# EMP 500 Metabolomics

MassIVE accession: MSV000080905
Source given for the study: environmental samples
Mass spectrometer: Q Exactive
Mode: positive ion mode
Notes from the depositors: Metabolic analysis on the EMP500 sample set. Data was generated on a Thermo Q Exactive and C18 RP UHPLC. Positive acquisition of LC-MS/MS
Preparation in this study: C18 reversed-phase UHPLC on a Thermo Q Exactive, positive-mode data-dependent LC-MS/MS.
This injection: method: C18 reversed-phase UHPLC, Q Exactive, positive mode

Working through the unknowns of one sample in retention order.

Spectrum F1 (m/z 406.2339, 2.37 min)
Very strong, 70-100%	406.2335 [C21H32N3O5+ precursor]
Strong, 30-70%	110.0713 [C5H8N3+] / 156.0769 [C6H10N3O2+]
Medium, 10-30%	70.0654 [C4H8N+] / 86.0965 [C5H12N+] / 360.2286 [C20H30N3O3+ loss of CH2O2]
Weak, 0-10%	67.0546 [C5H7+] / 81.0701 [C6H9+] / 84.0809 [C5H10N+] / 120.0808 [C8H10N+]
Call: Likely formula C21H31N3O5 ([M+H]+, ion C21H32N3O5+).

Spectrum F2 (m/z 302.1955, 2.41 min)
Very strong, 70-100%	130.0499 [C5H8NO3+ loss of C10H20O2] / 200.0918 [C9H14NO4+ loss of C6H14O] / 284.1852 [C15H26NO4+ loss of H2O]
Strong, 30-70%	226.1438 [C12H20NO3+ loss of C3H8O2] / 302.1960 [C15H28NO5+ precursor]
Medium, 10-30%	81.0700 [C6H9+] / 84.0445 [C4H6NO+] / 86.0965 [C5H12N+] / 252.1592 [C14H22NO3+ loss of CH6O2]
Weak, 0-10%	109.1012 [C8H13+ loss of C7H15NO5]
Call: [M+H]+ of C15H27NO5; a weak lead is Glu-C10:0, CCCCCCCCCC(=O)NC(CCC(=O)O)C(=O)O or something close to it.
Candidates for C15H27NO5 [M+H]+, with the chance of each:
- Glu-C10:0, CCCCCCCCCC(=O)NC(CCC(=O)O)C(=O)O 11%
- none of these 89%

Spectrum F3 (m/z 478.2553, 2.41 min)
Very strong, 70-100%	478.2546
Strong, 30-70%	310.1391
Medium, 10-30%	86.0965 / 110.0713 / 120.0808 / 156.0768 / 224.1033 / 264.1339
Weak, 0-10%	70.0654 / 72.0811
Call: Small ions: 120.0808 C8H10N+, 86.0965 C5H12N+, 72.0811 C4H10N+, 70.0654 C4H8N+. Often a marker: 120.0808 (phenylalanine immonium), 70.0654 (proline immonium); isomers are possible. Ranked ion formulas (unconfirmed): C24H36N3O7+, score 0.36. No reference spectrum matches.

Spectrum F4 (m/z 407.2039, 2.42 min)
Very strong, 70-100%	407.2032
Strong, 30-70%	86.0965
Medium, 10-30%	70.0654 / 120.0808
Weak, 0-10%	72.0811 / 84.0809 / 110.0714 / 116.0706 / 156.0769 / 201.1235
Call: Small ions: 120.0808 C8H10N+, 116.0706 C5H10NO2+, 86.0965 C5H12N+, 84.0809 C5H10N+, 72.0811 C4H10N+, 70.0654 C4H8N+. Often a marker: 120.0808 (phenylalanine immonium), 84.0809 (lysine or pipecolate immonium), 70.0654 (proline immonium); isomers are possible. No confident formula. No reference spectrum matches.

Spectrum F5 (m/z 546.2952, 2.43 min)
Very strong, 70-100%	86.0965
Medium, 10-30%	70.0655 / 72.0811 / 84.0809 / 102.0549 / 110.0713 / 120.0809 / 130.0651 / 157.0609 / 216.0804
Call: Small ions: 157.0609 C6H9N2O3+, 130.0651 C9H8N+, 120.0809 C8H10N+, 102.0549 C4H8NO2+, 86.0965 C5H12N+, 84.0809 C5H10N+, 72.0811 C4H10N+, 70.0655 C4H8N+. Often a marker: 120.0809 (phenylalanine immonium), 86.0965 (leucine or isoleucine immonium), 70.0655 (proline immonium); isomers are possible. Ranked ion formulas (unconfirmed): C32H40N3O5+, score 0.10. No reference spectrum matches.

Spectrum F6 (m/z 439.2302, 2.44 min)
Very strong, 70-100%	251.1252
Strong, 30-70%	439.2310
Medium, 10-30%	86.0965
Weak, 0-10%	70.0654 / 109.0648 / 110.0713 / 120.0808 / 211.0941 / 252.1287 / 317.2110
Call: Small ions: 109.0648 C7H9O+, 86.0965 C5H12N+, 70.0654 C4H8N+. No confident formula. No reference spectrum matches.

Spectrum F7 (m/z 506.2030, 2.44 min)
Very strong, 70-100%	86.0965 [C5H12N+]
Strong, 30-70%	70.0654 [C4H8N+] / 110.0713 [C5H8N3+] / 120.0808 [C8H10N+] / 156.0769 [C6H10N3O2+]
Medium, 10-30%	116.0707 [C5H10NO2+] / 159.0918 [C10H11N2+] / 188.0705 [C11H10NO2+] / 201.1233 [C9H17N2O3+] / 274.1185 [C14H16N3O3+]
Call: Tentative composition C26H28N5O6+.

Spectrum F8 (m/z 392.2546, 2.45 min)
Very strong, 70-100%	86.0965 [C5H12N+] / 120.0808 [C8H10N+]
Strong, 30-70%	233.1650 [C14H21N2O+ loss of C7H13NO3]
Medium, 10-30%	70.0654 [C4H8N+] / 116.0706 [C5H10NO2+] / 149.0235 [C8H5O3+] / 199.1806 [C11H23N2O+ loss of C10H11NO3]
Weak, 0-10%	84.0810 [C5H10N+] / 110.0714 [C5H8N3+] / 261.1597 [C15H21N2O2+ loss of C6H13NO2]
Call: [M+H]+ of C21H33N3O4; a weak lead is Leu-Phe-Ile, CCC(C)C(NC(=O)C(Cc1ccccc1)NC(=O)C(N)CC(C)C)C(=O)O or something close to it.
Candidates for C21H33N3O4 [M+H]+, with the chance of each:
- Ile-Phe-Ile, CCC(C)C(N)C(=O)NC(Cc1ccccc1)C(=O)NC(C(=O)O)C(C)CC 9%
- Leu-Phe-Ile, CCC(C)C(NC(=O)C(Cc1ccccc1)NC(=O)C(N)CC(C)C)C(=O)O 7%
- Leu-Phe-Leu, CC(C)CC(N)C(=O)NC(Cc1ccccc1)C(=O)NC(CC(C)C)C(=O)O 5%
- Ile-Phe-Leu, CCC(C)C(N)C(=O)NC(Cc1ccccc1)C(=O)NC(CC(C)C)C(=O)O 3%
- none of these 76%
